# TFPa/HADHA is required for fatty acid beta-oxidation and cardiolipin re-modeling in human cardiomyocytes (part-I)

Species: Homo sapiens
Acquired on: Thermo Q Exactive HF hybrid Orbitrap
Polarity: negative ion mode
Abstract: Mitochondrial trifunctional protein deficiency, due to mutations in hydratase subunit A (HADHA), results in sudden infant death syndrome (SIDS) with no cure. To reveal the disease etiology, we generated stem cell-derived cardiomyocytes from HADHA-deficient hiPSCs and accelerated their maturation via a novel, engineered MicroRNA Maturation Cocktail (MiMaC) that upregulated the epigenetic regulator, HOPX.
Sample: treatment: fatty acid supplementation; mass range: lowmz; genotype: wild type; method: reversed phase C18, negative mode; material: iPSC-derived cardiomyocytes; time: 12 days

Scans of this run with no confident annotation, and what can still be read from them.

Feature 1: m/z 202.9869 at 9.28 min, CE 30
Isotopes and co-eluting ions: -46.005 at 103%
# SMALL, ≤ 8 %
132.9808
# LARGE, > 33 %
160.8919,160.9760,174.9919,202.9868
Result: Mass differences fit CO to 174.9919, C2H2O to 160.9760.

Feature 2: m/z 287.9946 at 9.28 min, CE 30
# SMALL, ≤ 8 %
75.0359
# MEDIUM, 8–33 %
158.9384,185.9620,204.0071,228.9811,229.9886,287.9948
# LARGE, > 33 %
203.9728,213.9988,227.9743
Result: Reads as inorganic or metal-containing ion. Estimated probability 0.80.

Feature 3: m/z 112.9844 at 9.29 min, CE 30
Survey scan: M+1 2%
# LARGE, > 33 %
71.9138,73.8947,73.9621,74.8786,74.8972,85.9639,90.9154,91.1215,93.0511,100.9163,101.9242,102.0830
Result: Reads as inorganic or metal-containing ion. Estimated probability 0.65.

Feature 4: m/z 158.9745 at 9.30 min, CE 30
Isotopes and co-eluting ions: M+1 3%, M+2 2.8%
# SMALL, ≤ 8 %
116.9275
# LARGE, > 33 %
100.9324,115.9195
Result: Reads as inorganic or metal-containing ion. Estimated probability 0.80.

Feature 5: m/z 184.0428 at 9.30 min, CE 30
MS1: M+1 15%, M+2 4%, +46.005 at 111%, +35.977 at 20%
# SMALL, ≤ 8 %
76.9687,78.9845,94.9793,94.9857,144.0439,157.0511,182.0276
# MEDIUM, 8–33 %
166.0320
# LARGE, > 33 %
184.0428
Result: Mass differences fit H2O to 166.0320.

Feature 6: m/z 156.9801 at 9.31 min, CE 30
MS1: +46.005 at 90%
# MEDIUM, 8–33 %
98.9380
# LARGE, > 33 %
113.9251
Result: Reads as inorganic or metal-containing ion. Estimated probability 0.80.

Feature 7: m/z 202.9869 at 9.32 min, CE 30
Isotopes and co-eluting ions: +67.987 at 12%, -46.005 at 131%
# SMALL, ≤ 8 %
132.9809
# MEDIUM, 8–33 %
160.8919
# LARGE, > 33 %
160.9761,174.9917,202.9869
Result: Mass differences fit CO to 174.9917, C2H2O to 160.9761.

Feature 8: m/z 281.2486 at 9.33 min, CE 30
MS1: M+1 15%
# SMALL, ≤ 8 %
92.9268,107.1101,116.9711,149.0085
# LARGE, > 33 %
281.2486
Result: Ion formula probably C18H33O2-.

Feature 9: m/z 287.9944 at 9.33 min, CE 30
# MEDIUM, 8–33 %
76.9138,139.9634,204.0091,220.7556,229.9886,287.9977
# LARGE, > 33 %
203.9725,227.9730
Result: Reads as inorganic or metal-containing ion. Estimated probability 0.80.

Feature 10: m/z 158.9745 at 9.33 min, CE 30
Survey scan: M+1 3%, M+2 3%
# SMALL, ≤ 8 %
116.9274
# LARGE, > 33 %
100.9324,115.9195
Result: Reads as inorganic or metal-containing ion. Estimated probability 0.80.

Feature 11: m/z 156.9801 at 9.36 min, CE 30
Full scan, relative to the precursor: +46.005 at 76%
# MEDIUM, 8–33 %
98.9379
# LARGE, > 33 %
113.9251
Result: Reads as inorganic or metal-containing ion. Estimated probability 0.80.

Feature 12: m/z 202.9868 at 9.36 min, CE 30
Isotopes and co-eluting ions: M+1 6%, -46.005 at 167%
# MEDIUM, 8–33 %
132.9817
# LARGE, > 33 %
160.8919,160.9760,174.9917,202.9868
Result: Mass differences fit CO to 174.9917, C2H2O to 160.9760.

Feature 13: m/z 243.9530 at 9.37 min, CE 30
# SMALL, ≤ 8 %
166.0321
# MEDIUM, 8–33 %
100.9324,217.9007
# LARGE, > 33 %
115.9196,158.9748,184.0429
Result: Reads as inorganic or metal-containing ion. Estimated probability 0.80. The spectrum may be mixed.

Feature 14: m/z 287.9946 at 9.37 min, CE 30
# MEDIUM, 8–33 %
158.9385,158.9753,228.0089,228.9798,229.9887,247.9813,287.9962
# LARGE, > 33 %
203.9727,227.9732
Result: Reads as inorganic or metal-containing ion. Estimated probability 0.80.

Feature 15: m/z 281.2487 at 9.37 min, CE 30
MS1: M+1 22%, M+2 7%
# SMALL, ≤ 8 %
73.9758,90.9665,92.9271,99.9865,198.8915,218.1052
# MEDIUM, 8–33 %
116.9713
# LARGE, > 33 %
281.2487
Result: Reads as inorganic or metal-containing ion. This scan alone may not settle the call. Estimated probability 0.78.

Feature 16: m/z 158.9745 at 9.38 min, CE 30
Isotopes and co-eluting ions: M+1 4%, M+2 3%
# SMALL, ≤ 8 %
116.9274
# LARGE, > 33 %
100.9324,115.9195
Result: Reads as inorganic or metal-containing ion. Estimated probability 0.80.

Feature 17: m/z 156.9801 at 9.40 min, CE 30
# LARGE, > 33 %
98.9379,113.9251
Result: Reads as inorganic or metal-containing ion. Estimated probability 0.80. The spectrum may be mixed.

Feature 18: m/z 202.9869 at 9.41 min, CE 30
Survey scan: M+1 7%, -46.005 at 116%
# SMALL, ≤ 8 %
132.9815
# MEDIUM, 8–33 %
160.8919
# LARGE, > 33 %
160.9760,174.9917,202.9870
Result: Mass differences fit CO to 174.9917, C2H2O to 160.9760.

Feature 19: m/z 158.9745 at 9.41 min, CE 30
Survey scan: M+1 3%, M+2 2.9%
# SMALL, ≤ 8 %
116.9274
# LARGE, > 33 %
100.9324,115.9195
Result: Reads as inorganic or metal-containing ion. Estimated probability 0.80.

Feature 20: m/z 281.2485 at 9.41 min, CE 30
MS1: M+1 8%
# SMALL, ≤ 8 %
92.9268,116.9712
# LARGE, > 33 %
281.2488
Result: Reads as inorganic or metal-containing ion. This scan alone may not settle the call. Estimated probability 0.78.

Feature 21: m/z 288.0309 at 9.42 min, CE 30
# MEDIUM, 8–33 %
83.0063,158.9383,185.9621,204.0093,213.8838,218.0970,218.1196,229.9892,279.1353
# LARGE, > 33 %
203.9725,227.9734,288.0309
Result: Reads as inorganic or metal-containing ion. Estimated probability 0.80.

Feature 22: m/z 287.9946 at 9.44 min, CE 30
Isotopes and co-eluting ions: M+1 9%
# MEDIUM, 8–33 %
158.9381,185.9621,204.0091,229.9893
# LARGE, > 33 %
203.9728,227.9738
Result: Reads as inorganic or metal-containing ion. Estimated probability 0.80.

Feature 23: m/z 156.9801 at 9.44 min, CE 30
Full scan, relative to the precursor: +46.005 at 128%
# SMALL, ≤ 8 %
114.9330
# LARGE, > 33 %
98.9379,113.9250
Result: Reads as inorganic or metal-containing ion. Estimated probability 0.80.

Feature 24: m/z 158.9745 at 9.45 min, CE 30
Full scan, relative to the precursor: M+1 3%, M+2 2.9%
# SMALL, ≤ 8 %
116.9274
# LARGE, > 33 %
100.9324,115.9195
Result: Reads as inorganic or metal-containing ion. Estimated probability 0.80.

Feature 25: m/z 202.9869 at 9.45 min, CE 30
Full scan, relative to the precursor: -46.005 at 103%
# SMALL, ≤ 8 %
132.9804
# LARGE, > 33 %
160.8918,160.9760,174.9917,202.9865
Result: Mass differences fit CO to 174.9917, C2H2O to 160.9760.
